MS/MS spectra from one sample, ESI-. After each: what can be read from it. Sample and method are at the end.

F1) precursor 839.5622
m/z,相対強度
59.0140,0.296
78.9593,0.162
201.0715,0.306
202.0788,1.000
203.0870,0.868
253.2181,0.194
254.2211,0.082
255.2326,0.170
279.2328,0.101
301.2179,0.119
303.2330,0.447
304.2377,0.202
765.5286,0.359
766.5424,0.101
Probably PC 36:5, C44H78NO8P, as [M+CH3COO]-. The selected precursor is its M+1 isotope peak. Retention time: 0.4 min. CE 40.

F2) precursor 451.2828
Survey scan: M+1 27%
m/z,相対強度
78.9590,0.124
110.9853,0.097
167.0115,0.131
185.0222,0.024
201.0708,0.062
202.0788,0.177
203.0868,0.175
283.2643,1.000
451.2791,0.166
Peaks explained: 283.2643 C18H35O2-, 167.0115 C4H8O5P-, 110.9853 CH4O4P-, 78.9590 O3P-. Likely CCCCCCCCCCCCCCCCCC(=O)OCC(O)COP(=O)(O)OC or a close isomer (C22H45O7P, [M-H]-). Class: Glycerophospholipids. Retention time: 0.4 min. CE 40.
Structure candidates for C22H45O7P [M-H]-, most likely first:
  CCCCCCCCCCCCCCCCCC(=O)OCC(O)COP(=O)(O)OC (0.70)
  CCCCCCCCCCCCCCCCCC(=O)OC(CO)COP(=O)(O)OC (in silico) (0.03)
  something else (0.27)

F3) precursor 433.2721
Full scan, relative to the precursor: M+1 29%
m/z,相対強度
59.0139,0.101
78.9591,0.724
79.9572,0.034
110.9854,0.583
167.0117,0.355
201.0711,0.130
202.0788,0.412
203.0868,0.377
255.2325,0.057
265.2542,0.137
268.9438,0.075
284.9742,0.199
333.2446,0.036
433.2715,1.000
[M-H-H2O]- of C22H45O7P; a weak lead is CCCCCCCCCCCCCCCCCC(=O)OCC(O)COP(=O)(O)OC or something close to it. Another ion of the same compound would help confirm this. Retention time: 0.4 min. CE 40.

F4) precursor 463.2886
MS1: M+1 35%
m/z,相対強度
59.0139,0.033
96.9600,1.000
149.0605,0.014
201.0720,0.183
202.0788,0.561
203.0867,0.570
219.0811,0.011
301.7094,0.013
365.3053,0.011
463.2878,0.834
Tentative composition C27H43O4S-. Retention time: 0.4 min. CE 40.
Structure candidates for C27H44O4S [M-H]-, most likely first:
  cholesta-5,7-dien-3beta-ol 3-sulfate, CC(C)CCCC(C)C1CCC2C3=CC=C4CC(OS(=O)(=O)O)CCC4(C)C3CCC21C (0.09)
  Vitamin D3 sulfoconjugate, C=C1CCC(OS(=O)(=O)O)CC1=CC=C1CCCC2(C)C1CCC2C(C)CCCC(C)C (0.07)
  something else (0.84)

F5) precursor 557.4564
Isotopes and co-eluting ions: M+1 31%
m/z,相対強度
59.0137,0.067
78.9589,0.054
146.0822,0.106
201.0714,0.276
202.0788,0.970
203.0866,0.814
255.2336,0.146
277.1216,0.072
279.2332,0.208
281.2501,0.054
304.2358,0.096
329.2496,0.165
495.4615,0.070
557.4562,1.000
Low-mass fragments fit 59.0137 C2H3O2-. Tentative formulas, best first: C36H61O4- (60% of fragment height). If right, neutral C36H62O4, [M-H]-. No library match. Retention time: 0.4 min. CE 40.

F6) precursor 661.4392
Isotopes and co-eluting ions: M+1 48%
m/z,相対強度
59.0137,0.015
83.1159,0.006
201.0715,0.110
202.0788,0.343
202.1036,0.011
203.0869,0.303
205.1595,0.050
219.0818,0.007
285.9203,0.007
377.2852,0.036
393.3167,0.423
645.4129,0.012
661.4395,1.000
Tentative formulas, best first: C42H62O4P- (88% of fragment height). If right, neutral C42H63O4P, [M-H]-. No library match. Retention time: 0.3 min. CE 40.

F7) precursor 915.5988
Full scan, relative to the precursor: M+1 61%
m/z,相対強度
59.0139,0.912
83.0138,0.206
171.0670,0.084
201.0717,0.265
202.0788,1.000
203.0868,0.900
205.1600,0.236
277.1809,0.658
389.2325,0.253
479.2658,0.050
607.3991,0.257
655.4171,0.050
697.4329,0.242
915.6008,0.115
Low-mass fragments fit 83.0138 C4H3O2-, 59.0139 C2H3O2-. No confident formula. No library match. Retention time: 0.3 min. CE 40.

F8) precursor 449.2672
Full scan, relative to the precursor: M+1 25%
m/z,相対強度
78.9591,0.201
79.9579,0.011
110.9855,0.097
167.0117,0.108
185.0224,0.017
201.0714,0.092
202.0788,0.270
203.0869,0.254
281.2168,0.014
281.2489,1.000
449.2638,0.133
[M-H]- of C22H43O7P; a weak lead is CCCCCCCCC=CCCCCCCCC(=O)OCC(O)COP(=O)(O)OC or something close to it. Class: Glycerophospholipids. Retention time: 0.4 min. CE 40.
Structure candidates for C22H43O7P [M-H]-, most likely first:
  CCCCCCCCC=CCCCCCCCC(=O)OCC(O)COP(=O)(O)OC (0.65)
  CCCCCCCCC=CCCCCCCCC(=O)OC(CO)COP(=O)(O)OC (0.05)
  (2-methoxy-3-phosphonooxypropyl) (Z)-octadec-9-enoate, CCCCCCCCC=CCCCCCCCC(=O)OCC(COP(=O)(O)O)OC (0.03)
  something else (0.27)

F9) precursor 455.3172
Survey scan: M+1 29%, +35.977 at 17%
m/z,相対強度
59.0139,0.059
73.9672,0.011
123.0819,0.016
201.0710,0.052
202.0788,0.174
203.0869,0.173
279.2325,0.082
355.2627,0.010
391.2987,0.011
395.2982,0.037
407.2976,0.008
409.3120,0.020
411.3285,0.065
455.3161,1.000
Mass differences fit CO2 to 411.3285, CH2O2 to 409.3120. The ion is C29H43O4-. This scan alone may not settle the call. Retention time: 0.4 min. CE 40.

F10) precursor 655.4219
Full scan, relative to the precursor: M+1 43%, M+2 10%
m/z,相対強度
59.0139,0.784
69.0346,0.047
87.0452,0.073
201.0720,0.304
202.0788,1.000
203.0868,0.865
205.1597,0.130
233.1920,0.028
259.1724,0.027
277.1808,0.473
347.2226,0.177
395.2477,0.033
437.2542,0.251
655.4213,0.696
Low-mass fragments fit 87.0452 C4H7O2-, 59.0139 C2H3O2-. No confident formula. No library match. Retention time: 0.3 min. CE 40.

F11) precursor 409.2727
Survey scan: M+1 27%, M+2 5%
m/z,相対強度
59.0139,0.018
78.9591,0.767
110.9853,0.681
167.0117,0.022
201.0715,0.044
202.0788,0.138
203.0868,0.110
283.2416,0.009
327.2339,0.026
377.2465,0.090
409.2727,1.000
Mass differences fit CH4O to 377.2465. [M-H]- of C20H43O6P; a weak lead is mlpa(O-16:0), CCCCCCCCCCCCCCCCOCC(O)COP(=O)(O)OC or something close to it. Retention time: 0.4 min. CE 40.
Structure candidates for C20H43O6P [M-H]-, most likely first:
  mlpa(O-16:0), CCCCCCCCCCCCCCCCOCC(O)COP(=O)(O)OC (0.41)
  CCCCCCCCCCCCCCCCOCC(CO)OP(=O)(O)OC (in silico) (0.04)
  2,3-dioctoxypropyl methyl hydrogen phosphate, CCCCCCCCOCC(COP(=O)(O)OC)OCCCCCCCC (0.04)
  something else (0.51)

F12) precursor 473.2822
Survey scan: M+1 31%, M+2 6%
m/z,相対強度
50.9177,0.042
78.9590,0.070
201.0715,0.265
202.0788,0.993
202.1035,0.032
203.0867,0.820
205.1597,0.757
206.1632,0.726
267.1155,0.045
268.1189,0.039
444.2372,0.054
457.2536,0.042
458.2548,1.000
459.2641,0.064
Ion C28H42O4P-, likely [M-H]- of C28H43O4P; structure open. Retention time: 0.3 min. CE 40.
Structure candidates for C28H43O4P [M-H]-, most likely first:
  bis(2,4-ditert-butylphenyl) hydrogen phosphate, CC(C)(C)c1ccc(OP(=O)(O)Oc2ccc(C(C)(C)C)cc2C(C)(C)C)c(C(C)(C)C)c1 (0.24)
  bis(3,5-ditert-butyl-4-hydroxyphenyl)phosphinic acid, CC(C)(C)c1cc(P(=O)(O)c2cc(C(C)(C)C)c(O)c(C(C)(C)C)c2)cc(C(C)(C)C)c1O (0.22)
  bis(3,5-ditert-butylphenyl) hydrogen phosphate, CC(C)(C)c1cc(OP(=O)(O)Oc2cc(C(C)(C)C)cc(C(C)(C)C)c2)cc(C(C)(C)C)c1 (0.09)
  CC(C)(C)CC(C)(C)c1ccc(OP(=O)(O)Oc2ccc(C(C)(C)CC(C)(C)C)cc2)cc1 (0.06)
  something else (0.39)

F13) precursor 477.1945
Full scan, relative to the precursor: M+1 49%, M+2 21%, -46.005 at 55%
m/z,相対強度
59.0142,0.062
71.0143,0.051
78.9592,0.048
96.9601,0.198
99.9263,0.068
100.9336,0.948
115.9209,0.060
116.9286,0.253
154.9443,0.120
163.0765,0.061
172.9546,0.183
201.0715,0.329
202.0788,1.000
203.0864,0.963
Low-mass fragments fit 71.0143 C3H3O2-, 59.0142 C2H3O2-. No confident formula. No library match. Retention time: 0.4 min. CE 40.

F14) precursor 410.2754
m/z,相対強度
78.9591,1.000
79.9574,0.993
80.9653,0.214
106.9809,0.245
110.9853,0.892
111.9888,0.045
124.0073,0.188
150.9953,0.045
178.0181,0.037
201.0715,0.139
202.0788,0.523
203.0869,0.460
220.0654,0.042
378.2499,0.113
The ion is C20H42O6P-. The selected precursor is its M+1 isotope peak. The spectrum may be mixed. Retention time: 0.4 min. CE 40.

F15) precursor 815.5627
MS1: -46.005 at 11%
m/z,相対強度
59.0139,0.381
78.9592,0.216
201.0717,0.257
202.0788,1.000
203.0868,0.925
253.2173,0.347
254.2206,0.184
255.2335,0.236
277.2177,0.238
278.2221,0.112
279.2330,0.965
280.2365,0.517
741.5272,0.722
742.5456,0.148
The ion is C44H81NO10P-. Class: Glycerophospholipids. The selected precursor is its M+1 isotope peak. Retention time: 0.4 min. CE 40.

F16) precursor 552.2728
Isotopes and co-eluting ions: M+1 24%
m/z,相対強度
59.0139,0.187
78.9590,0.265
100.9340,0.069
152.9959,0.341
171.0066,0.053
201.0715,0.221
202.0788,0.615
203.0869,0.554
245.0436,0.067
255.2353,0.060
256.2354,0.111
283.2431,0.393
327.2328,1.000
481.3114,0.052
Low-mass fragments fit 59.0139 C2H3O2-. Tentative formulas, best first: C28H43NO8P- (80% of fragment height). If right, neutral C28H44NO8P, [M-H]-. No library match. Retention time: 0.5 min. CE 40.

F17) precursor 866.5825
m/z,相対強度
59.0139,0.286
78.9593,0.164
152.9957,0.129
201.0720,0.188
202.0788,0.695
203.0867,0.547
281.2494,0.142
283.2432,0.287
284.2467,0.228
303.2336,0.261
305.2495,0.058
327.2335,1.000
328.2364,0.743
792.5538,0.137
A weak lead: PC 38:6, C46H80NO8P, [M+CH3COO]-. The selected precursor is its M+2 isotope peak. The spectrum may be mixed. Retention time: 0.4 min. CE 40.

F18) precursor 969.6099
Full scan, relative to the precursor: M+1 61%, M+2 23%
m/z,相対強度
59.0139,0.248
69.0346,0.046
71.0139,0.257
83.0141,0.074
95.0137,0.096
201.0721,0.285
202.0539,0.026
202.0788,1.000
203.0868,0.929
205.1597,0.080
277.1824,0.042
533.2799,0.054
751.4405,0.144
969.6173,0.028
Low-mass fragments fit 95.0137 C5H3O2-, 83.0141 C4H3O2-, 71.0139 C3H3O2-, 59.0139 C2H3O2-. No confident formula. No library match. Retention time: 0.3 min. CE 40.

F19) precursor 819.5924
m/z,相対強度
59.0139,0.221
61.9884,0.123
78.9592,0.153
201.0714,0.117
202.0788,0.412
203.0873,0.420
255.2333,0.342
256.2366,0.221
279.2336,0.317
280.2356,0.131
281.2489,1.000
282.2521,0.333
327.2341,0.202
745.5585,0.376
Tentative composition C55H79O5-. Another ion of the same compound would help confirm this. The spectrum may be mixed. Retention time: 0.4 min. CE 40.

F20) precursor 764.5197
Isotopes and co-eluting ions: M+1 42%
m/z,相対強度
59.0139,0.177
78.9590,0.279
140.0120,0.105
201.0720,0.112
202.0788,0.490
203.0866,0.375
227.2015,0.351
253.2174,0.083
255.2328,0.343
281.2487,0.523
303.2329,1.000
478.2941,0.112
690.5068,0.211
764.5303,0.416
Ion C43H75NO8P-, likely [M-H]- of C43H76NO8P; structure open. Class: Glycerophospholipids. Retention time: 0.4 min. CE 40.

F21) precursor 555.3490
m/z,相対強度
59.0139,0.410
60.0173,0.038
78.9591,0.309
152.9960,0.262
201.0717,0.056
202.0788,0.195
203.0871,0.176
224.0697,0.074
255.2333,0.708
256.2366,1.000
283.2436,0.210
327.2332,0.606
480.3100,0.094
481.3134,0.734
The ion is C26H53NO9P-. The selected precursor is its M+1 isotope peak. The spectrum may be mixed. Retention time: 0.5 min. CE 40.

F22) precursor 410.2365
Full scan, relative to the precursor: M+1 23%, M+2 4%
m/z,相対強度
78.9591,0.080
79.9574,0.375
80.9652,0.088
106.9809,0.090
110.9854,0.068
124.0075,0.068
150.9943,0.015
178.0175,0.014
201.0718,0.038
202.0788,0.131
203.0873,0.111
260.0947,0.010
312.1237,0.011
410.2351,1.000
A weak lead: FA 20:4 amide of taurine, C22H37NO4S, [M-H]-. Retention time: 0.4 min. CE 40.

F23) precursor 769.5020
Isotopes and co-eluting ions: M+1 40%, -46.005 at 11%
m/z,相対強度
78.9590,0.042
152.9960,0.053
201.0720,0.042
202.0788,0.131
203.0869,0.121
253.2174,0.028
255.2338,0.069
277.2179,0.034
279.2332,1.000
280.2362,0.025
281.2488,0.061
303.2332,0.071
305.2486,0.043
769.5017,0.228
Tentative composition C40H75NaO10P-. Another ion of the same compound would help confirm this. Retention time: 0.4 min. CE 40.

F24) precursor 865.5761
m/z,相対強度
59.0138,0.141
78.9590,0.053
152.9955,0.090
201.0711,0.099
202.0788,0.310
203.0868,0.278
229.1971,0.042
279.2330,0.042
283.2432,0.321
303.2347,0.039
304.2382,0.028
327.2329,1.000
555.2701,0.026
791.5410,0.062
Probably PC 38:6, C46H80NO8P, as [M+CH3COO]-. The selected precursor is its M+1 isotope peak. The spectrum may be mixed. Retention time: 0.4 min. CE 40.

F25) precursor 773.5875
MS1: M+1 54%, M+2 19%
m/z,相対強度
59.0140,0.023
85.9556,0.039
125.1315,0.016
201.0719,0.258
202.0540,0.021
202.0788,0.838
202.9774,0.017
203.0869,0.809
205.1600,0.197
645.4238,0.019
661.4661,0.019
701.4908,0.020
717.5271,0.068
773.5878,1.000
Fragment formulas: 717.5271 C50H69O3-, 205.1600 C14H21O-. [M-H]- of C54H78O3; a weak lead is Irganox 1330, Cc1c(Cc2cc(C(C)(C)C)c(O)c(C(C)(C)C)c2)c(C)c(Cc2cc(C(C)(C)C)c(O)c(C(C)(C)C)c2)c(C)c1Cc1cc(C(C)(C)C)c(O)c(C(C)(C)C)c1 or something close to it. Retention time: 0.3 min. CE 40.
Structure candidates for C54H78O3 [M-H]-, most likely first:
  Irganox 1330, Cc1c(Cc2cc(C(C)(C)C)c(O)c(C(C)(C)C)c2)c(C)c(Cc2cc(C(C)(C)C)c(O)c(C(C)(C)C)c2)c(C)c1Cc1cc(C(C)(C)C)c(O)c(C(C)(C)C)c1 (0.40)
  Cc1c(Cc2cc(C(C)(C)C)c(O)cc2C(C)(C)C)c(C)c(Cc2cc(C(C)(C)C)c(O)cc2C(C)(C)C)c(C)c1Cc1cc(C(C)(C)C)c(O)cc1C(C)(C)C (0.06)
  something else (0.54)

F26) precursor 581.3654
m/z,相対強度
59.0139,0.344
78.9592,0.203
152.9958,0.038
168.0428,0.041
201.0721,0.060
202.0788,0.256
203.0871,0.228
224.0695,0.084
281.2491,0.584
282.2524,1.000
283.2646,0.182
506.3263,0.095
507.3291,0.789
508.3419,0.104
Tentative composition C28H55NO9P-. Class: Glycerophospholipids. The selected precursor is its M+1 isotope peak. Retention time: 0.5 min. CE 40.

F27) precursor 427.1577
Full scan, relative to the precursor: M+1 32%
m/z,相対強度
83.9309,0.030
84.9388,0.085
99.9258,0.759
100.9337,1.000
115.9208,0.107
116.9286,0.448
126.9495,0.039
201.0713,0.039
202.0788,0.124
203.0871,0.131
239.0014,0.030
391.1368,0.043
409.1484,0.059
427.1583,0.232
Likely iron adduct ion: FeC15H35N2O6S-. Retention time: 0.4 min. CE 40.

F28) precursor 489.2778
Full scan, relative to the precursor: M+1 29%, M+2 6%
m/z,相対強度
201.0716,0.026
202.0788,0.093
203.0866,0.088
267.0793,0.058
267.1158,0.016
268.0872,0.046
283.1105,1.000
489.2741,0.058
Ion C28H42O5P-, likely [M-H]- of C28H43O5P; structure open. This scan alone may not settle the call. Retention time: 0.3 min. CE 40.

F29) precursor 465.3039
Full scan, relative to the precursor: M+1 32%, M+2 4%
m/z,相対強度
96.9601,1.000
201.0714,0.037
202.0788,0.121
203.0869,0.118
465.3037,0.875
Likely cholesterol sulfate, CC(C)CCCC(C)C1CCC2C3CC=C4CC(OS(=O)(=O)O)CCC4(C)C3CCC12C or a close isomer (C27H46O4S, [M-H]-). Retention time: 0.3 min. CE 40.
Structure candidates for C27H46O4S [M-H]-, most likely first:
  cholesterol sulfate, CC(C)CCCC(C)C1CCC2C3CC=C4CC(OS(=O)(=O)O)CCC4(C)C3CCC12C (0.39)
  CC(CCC(C)(C)C)C1CCC2C3CC=C4CC(OS(=O)(=O)O)CCC4(C)C3CCC12C (0.05)
  CC(C)CCCC(C)C1CCC2C3CC=C4C(OS(=O)(=O)O)CCCC4(C)C3CCC12C (0.04)
  something else (0.52)

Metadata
MS platform: Thermo Orbitrap Exploris 120
Run type: pooled QC
Sample: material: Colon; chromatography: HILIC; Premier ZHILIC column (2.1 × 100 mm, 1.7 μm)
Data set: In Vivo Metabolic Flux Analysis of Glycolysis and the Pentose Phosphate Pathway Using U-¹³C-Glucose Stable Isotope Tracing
